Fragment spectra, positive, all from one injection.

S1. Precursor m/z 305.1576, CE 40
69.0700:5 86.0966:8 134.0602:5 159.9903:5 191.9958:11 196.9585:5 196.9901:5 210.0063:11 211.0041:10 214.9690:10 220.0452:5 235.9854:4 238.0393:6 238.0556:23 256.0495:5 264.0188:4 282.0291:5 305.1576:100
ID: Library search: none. Formula: undetermined. Low-mass fragments fit 86.0966 C5H12N+, 69.0700 C5H9+. Possible markers: 86.0966 (leucine or isoleucine immonium).

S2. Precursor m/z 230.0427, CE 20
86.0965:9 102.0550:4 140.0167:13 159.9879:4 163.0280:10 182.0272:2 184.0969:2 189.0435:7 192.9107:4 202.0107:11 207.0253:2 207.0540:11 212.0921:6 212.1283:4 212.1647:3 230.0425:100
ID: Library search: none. Formula: undetermined. Neutral losses: C2H4 to 202.0107. Low-mass fragments fit 102.0550 C4H8NO2+.

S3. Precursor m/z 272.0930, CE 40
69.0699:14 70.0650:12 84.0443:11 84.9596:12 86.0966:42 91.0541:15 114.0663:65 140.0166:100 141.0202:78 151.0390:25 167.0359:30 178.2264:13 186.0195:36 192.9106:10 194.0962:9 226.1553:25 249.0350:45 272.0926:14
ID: Ion C10H19NNaO4S+, likely [M+Na]+ of C10H19NO4S; structure open.

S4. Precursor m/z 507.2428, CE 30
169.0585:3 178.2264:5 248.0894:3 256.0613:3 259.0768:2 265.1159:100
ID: Ion formula probably C22H36N4NaO8+. A better scan would help confirm this. Estimated probability 0.78.
Peak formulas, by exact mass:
- 265.1159: C11H18N2NaO4+

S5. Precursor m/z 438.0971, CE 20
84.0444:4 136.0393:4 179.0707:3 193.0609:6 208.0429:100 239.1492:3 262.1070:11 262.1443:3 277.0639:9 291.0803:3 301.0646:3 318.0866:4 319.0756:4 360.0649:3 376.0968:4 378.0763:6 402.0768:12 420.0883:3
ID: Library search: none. Ranked ion formulas (unconfirmed): C18H20N3O8S+ (score 0.83, explains 83%). If right, neutral C18H19N3O8S, [M+H]+. If C18H20N3O8S+: peaks explained: 402.0768 C18H16N3O6S+, 378.0763 C16H16N3O6S+, 376.0968 C17H18N3O5S+, 319.0756 C15H15N2O4S+, 277.0639 C13H13N2O3S+, 262.1070 C14H16NO4+, 208.0429 C10H10NO2S+, 193.0609 C9H9N2O3+, 84.0444 C4H6NO+. Neutral losses: 2 H2O to 402.0768.

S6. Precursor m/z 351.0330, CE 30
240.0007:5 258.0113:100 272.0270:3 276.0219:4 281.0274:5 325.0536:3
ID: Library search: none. Formula: undetermined.

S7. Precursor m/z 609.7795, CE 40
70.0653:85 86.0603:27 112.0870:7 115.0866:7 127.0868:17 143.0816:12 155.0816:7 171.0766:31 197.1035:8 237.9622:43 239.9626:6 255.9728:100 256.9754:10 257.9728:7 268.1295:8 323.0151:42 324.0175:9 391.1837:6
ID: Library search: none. Formula: undetermined. Low-mass fragments fit 171.0766 C7H11N2O3+, 155.0816 C7H11N2O2+, 143.0816 C6H11N2O2+, 127.0868 C6H11N2O+, 115.0866 C5H11N2O+, 112.0870 C5H10N3+, 86.0603 C4H8NO+, 70.0653 C4H8N+. Possible markers: 70.0653 (proline immonium).

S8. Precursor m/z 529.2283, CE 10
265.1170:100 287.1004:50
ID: Ion formula probably C26H33N4O8+. Estimated probability 0.80.
Peak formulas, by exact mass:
- 287.1004: C12H17NO7+•

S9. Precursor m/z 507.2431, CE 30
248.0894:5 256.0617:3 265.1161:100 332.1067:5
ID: Ion formula probably C22H36N4NaO8+. Likely class: Carboxylic acids and derivatives. Estimated probability 0.80.
Peak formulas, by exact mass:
- 248.0894: C11H15NNaO4+
- 265.1161: C11H18N2NaO4+
- 332.1067: C10H19N3NaO8+

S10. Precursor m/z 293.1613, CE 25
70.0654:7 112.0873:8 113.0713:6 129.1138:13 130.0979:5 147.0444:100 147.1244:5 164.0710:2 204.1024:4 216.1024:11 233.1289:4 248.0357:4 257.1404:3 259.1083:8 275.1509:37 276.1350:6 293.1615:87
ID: [M+H]+ of C14H20N4O3; a weak lead is N=C(N)NCC(O)CCNC(=O)C=Cc1ccc(O)cc1 or something close to it. Likely class: Cinnamic acids and derivatives. Estimated probability 0.51.
Structure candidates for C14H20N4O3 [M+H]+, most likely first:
- N=C(N)NCC(O)CCNC(=O)C=Cc1ccc(O)cc1 0.34
- NC(N)=NCCC(O)CNC(=O)C=Cc1ccc(O)cc1 0.16
- not listed 0.50
Peak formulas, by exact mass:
- 70.0654: C4H8N+
- 112.0873: C5H10N3+
- 113.0713: C5H9N2O+
- 129.1138: C5H13N4+
- 130.0979: C5H12N3O+
- 147.0444: C9H7O2+
- 147.1244: C5H15N4O+
- 204.1024: C12H14NO2+ loss of C2H7N3O
- 216.1024: C13H14NO2+ loss of CH7N3O
- 275.1509: C14H19N4O2+ loss of H2O
- 276.1350: C14H18N3O3+ loss of NH3
- 293.1615: C14H21N4O3+ precursor

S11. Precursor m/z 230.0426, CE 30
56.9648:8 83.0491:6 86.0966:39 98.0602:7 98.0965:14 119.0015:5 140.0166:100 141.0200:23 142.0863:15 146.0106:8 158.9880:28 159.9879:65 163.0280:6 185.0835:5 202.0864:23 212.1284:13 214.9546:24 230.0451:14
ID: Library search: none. Formula: undetermined. Low-mass fragments fit 83.0491 C5H7O+.

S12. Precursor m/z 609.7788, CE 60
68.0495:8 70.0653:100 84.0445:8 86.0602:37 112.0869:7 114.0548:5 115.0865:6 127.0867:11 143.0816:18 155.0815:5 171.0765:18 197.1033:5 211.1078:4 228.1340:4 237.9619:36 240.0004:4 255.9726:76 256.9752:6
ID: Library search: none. Formula: undetermined. Low-mass fragments fit 171.0765 C7H11N2O3+, 155.0815 C7H11N2O2+, 143.0816 C6H11N2O2+, 127.0867 C6H11N2O+, 115.0865 C5H11N2O+, 114.0548 C5H8NO2+, 112.0869 C5H10N3+, 86.0602 C4H8NO+, 84.0445 C4H6NO+, 70.0653 C4H8N+, 68.0495 C4H6N+. Possible markers: 70.0653 (proline immonium).

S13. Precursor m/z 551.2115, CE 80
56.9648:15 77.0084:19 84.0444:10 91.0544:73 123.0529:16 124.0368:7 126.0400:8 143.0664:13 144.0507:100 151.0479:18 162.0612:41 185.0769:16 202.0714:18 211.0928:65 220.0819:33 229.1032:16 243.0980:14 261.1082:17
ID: The ion is C26H32N4NaO8+. A better scan would help confirm this. Estimated probability 0.95.
Structure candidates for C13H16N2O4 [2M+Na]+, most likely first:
- Phenylacetylglutamine, NC(=O)CCC(NC(=O)Cc1ccccc1)C(=O)O 0.30
- not listed 0.70
Peak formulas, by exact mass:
- 84.0444: C4H6NO+
- 91.0544: C7H7+
- 123.0529: C4H8N2NaO+
- 124.0368: C4H7NNaO2+
- 126.0400: C2H8NO5+
- 151.0479: C5H8N2NaO2+
- 185.0769: C4H13N2O6+
- 202.0714: C8H12NO5+
- 211.0928: C6H15N2O6+
- 220.0819: C8H14NO6+
- 229.1032: C6H17N2O7+
- 243.0980: C10H15N2O5+
- 261.1082: C10H17N2O6+

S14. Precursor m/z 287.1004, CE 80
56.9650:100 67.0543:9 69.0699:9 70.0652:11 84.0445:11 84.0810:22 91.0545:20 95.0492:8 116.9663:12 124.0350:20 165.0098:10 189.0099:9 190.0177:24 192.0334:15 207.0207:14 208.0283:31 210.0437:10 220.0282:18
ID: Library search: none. Formula: undetermined. Low-mass fragments fit 95.0492 C6H7O+, 91.0545 C7H7+, 84.0810 C5H10N+, 84.0445 C4H6NO+, 70.0652 C4H8N+, 69.0699 C5H9+, 67.0543 C5H7+. Possible markers: 91.0545 (benzyl or tropylium), 84.0810 (lysine or pipecolate immonium).

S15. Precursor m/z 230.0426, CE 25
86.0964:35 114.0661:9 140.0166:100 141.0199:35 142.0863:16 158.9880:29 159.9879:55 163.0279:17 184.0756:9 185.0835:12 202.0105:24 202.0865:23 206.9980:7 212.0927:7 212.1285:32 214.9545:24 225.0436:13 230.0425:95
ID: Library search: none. Formula: undetermined. Neutral losses: C2H4 to 202.0105. Low-mass fragments fit 114.0661 C4H8N3O+.

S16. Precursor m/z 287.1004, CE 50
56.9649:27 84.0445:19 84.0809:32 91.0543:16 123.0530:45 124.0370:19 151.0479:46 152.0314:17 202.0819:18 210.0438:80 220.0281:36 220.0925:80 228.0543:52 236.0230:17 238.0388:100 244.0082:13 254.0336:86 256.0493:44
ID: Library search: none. Formula: undetermined. Low-mass fragments fit 91.0543 C7H7+, 84.0809 C5H10N+, 84.0445 C4H6NO+. Possible markers: 91.0543 (benzyl or tropylium), 84.0809 (lysine or pipecolate immonium), 84.0445 (glutamate or glutamine fragment).

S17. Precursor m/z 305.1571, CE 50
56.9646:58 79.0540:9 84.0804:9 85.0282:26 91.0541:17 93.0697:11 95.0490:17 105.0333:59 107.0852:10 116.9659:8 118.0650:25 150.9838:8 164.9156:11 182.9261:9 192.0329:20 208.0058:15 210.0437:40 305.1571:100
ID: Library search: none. Formula: undetermined. Low-mass fragments fit 118.0650 C8H8N+, 105.0333 C7H5O+, 95.0490 C6H7O+, 93.0697 C7H9+, 91.0541 C7H7+, 85.0282 C4H5O2+, 79.0540 C6H7+. Possible markers: 105.0333 (benzoyl), 91.0541 (benzyl or tropylium).

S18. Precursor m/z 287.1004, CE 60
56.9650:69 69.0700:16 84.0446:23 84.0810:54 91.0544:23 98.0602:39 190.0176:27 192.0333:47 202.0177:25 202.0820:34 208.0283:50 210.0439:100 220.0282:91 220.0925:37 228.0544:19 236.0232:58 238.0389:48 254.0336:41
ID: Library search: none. Formula: undetermined. Low-mass fragments fit 98.0602 C5H8NO+, 91.0544 C7H7+, 84.0810 C5H10N+, 84.0446 C4H6NO+, 69.0700 C5H9+. Possible markers: 91.0544 (benzyl or tropylium), 84.0810 (lysine or pipecolate immonium), 84.0446 (glutamate or glutamine fragment).

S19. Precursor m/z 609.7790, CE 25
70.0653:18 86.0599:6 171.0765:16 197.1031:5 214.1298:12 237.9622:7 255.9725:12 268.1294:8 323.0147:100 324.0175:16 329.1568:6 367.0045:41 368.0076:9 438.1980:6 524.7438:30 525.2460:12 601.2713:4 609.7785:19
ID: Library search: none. Formula: undetermined. Low-mass fragments fit 171.0765 C7H11N2O3+, 86.0599 C4H8NO+, 70.0653 C4H8N+. Possible markers: 70.0653 (proline immonium).

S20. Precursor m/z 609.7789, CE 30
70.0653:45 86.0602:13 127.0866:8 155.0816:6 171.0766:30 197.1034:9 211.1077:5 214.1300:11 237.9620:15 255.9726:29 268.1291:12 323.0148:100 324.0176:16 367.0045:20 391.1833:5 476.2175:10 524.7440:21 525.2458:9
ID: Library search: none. Formula: undetermined. Low-mass fragments fit 171.0766 C7H11N2O3+, 155.0816 C7H11N2O2+, 127.0866 C6H11N2O+, 86.0602 C4H8NO+, 70.0653 C4H8N+. Possible markers: 70.0653 (proline immonium).

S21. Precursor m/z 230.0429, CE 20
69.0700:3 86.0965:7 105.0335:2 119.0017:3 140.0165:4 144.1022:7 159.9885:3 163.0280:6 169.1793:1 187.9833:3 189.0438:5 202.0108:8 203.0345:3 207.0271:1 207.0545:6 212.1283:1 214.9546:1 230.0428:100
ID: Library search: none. Formula: undetermined. Neutral losses: C2H4 to 202.0108.

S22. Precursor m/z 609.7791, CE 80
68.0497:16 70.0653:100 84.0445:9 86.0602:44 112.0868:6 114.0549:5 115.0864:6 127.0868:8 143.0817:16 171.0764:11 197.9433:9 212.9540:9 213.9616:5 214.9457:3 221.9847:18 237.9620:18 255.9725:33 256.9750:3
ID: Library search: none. Formula: undetermined. Low-mass fragments fit 171.0764 C7H11N2O3+, 143.0817 C6H11N2O2+, 127.0868 C6H11N2O+, 115.0864 C5H11N2O+, 112.0868 C5H10N3+, 86.0602 C4H8NO+, 84.0445 C4H6NO+, 70.0653 C4H8N+, 68.0497 C4H6N+. Possible markers: 70.0653 (proline immonium).

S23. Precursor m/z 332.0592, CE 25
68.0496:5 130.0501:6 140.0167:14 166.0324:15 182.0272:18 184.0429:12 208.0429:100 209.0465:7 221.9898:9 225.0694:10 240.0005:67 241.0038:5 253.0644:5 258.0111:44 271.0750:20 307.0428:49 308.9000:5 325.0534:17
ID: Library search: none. Formula: undetermined. Low-mass fragments fit 130.0501 C5H8NO3+, 68.0496 C4H6N+.

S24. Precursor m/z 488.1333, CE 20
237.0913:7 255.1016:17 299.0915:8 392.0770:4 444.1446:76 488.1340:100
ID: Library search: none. Formula: undetermined. Neutral losses: CO2 to 444.1446.

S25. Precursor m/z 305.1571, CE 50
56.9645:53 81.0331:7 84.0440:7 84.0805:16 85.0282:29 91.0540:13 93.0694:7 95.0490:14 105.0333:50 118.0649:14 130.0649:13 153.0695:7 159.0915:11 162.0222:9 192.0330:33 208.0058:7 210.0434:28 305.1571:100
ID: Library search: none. Formula: undetermined. Low-mass fragments fit 118.0649 C8H8N+, 105.0333 C7H5O+, 95.0490 C6H7O+, 91.0540 C7H7+, 85.0282 C4H5O2+, 84.0805 C5H10N+. Possible markers: 105.0333 (benzoyl), 91.0540 (benzyl or tropylium), 84.0805 (lysine or pipecolate immonium).

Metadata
Species named by the depositors: Homo sapiens
Data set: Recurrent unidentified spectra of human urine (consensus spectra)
